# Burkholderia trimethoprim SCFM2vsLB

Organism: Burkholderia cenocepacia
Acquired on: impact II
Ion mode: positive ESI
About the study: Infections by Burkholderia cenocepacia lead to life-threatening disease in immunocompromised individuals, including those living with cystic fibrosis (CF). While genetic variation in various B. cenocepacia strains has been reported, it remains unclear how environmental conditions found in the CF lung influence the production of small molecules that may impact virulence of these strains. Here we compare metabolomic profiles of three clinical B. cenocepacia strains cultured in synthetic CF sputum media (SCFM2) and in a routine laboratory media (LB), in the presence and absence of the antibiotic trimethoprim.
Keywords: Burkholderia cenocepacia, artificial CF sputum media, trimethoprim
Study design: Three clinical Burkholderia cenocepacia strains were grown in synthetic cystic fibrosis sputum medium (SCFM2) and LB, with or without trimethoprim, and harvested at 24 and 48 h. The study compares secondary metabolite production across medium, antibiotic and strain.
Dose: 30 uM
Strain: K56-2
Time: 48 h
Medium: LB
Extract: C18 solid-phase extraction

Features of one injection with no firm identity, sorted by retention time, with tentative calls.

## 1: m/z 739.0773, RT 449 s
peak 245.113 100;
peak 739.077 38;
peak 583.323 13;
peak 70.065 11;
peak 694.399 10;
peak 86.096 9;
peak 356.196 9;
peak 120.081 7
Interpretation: Fragments with one fitting formula: 86.096 C5H12N+, 70.065 C4H8N+.

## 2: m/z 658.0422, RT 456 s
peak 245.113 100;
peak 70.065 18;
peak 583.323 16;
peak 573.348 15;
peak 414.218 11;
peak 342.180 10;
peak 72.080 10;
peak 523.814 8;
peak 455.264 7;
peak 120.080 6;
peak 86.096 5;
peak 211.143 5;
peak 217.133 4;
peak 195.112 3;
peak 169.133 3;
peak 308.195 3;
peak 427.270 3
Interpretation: Fragments with one fitting formula: 72.080 C4H10N+, 70.065 C4H8N+. Possible markers: 70.065 (proline immonium).

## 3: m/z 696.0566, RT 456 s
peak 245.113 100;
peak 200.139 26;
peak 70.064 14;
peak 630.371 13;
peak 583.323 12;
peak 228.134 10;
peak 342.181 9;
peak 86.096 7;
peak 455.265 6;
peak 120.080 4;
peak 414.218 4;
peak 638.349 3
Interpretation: Fragments with one fitting formula: 86.096 C5H12N+, 70.064 C4H8N+.

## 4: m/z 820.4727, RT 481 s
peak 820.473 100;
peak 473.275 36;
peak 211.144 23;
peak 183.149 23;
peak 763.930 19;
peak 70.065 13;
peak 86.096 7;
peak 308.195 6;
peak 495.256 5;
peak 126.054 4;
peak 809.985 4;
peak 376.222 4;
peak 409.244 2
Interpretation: Fragments with one fitting formula: 86.096 C5H12N+, 70.065 C4H8N+. Possible markers: 86.096 (leucine or isoleucine immonium), 70.065 (proline immonium).

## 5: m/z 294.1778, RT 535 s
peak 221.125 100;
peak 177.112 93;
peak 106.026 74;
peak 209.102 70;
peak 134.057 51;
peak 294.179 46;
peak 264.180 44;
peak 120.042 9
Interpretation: Candidate ion formulas, none certain: C15H24N3O3+ 0.15.

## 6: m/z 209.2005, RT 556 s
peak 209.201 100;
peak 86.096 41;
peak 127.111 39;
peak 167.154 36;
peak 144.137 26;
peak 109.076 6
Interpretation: Fragments: 167.154 C10H19N2+, 109.076 C6H9N2+, 86.096 C5H12N+. Tentative composition C13H25N2+. Confidence 0.87.

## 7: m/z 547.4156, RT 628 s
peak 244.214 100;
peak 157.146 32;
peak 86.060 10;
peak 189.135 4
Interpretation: Tentative composition C26H55N6O6+. This ion alone may not settle the call. Confidence 0.75.

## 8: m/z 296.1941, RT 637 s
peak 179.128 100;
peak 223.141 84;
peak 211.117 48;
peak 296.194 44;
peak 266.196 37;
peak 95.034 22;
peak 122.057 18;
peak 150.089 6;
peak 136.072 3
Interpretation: Candidate ion formulas, none certain: C15H26N3O3+ 0.15.

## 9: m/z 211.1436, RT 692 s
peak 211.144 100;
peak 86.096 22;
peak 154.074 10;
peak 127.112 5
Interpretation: Likely formula C11H18N2O2 ([M+H]+, ion C11H19N2O2+). Confidence 0.71.

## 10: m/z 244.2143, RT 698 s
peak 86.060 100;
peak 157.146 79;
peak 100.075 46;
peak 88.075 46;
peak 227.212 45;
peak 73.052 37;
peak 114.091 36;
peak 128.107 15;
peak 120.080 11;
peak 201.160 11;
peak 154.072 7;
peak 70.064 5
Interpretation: No confident match or formula.

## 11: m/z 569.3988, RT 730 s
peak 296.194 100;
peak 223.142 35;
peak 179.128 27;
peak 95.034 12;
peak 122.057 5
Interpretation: Tentative composition C26H54N6NaO6+. Confidence 0.76.
